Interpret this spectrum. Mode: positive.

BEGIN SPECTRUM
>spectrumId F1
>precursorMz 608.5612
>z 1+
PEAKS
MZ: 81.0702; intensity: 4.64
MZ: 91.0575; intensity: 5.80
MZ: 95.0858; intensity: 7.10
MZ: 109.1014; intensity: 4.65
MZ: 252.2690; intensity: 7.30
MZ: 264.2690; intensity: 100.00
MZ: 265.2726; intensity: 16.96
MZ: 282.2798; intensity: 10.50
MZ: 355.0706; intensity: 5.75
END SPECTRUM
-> Probably Cer 38:2;O3, C38H73NO4, as [M+H]+. Confidence 0.82. Retention 8.0 min.
Annotated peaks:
- 81.0702 = C6H9+
- 95.0858 = C7H11+
- 109.1014 = C8H13+
- 252.2690 = C17H34N+
- 264.2690 = C18H34N+
- 282.2798 = C18H36NO+

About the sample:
Species: Mus musculus
Mass spectrometer: Q Exactive
Sample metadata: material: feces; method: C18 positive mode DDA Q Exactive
Dataset: Maternal Infant Mouse Antibiotics
Repository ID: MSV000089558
